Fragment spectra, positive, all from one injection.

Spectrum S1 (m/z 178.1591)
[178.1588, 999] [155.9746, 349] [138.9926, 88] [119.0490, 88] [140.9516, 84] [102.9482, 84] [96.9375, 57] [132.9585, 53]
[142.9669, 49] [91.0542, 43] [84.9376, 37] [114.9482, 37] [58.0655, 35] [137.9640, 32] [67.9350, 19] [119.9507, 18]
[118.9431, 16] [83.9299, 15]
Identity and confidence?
Composition C12H20N+; not identified further. A better scan would help confirm this. RT = 11.8 min

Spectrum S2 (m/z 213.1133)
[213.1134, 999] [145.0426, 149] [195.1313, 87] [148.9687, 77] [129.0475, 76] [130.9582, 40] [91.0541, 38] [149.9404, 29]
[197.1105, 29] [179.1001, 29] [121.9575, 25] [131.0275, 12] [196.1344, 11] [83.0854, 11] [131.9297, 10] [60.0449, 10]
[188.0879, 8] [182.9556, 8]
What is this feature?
Ion formula probably C12H13N4+. A better scan would help confirm this. RT = 11.8 min

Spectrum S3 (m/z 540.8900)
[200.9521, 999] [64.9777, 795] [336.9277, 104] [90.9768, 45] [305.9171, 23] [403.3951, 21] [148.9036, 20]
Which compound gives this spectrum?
Reads as inorganic or metal-containing ion. RT = 11.8 min

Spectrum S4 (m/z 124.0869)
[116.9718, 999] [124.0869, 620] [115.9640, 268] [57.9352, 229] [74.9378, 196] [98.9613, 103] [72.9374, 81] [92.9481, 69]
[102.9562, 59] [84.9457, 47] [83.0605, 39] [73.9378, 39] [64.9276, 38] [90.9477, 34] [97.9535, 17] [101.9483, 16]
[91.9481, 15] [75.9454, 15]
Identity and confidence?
Composition C6H10N3+; not identified further. May be an in-source fragment. Some main peaks are unassigned, so the spectrum may be mixed. RT = 11.9 min

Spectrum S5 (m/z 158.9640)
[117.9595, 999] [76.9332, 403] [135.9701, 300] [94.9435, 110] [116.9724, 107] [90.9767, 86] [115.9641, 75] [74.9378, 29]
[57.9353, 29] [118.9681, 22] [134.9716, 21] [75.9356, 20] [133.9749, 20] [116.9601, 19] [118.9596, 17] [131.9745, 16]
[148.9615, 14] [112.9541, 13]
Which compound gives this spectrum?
Reads as inorganic or metal-containing ion. RT = 11.9 min

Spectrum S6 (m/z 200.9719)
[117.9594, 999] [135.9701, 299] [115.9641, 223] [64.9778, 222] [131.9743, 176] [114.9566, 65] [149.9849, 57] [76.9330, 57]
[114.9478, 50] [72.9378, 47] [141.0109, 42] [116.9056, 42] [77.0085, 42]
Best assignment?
Reads as inorganic or metal-containing ion. RT = 11.9 min

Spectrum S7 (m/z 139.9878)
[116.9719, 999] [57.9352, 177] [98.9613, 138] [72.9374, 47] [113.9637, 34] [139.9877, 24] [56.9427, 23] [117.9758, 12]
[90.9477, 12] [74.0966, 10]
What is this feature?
Reads as inorganic or metal-containing ion. RT = 11.9 min

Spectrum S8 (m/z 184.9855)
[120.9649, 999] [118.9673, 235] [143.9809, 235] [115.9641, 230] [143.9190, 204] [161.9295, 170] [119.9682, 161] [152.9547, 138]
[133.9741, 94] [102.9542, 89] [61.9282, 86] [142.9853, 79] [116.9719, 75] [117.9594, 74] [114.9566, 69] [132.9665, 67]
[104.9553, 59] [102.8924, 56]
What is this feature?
Reads as inorganic or metal-containing ion. RT = 11.9 min

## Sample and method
Organism: Rattus
MS platform: Q Exactive
Preparation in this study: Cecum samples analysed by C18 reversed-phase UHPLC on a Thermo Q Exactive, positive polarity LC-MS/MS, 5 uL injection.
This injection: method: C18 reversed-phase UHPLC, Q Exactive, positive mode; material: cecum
Title: SEED - Rat Cecum
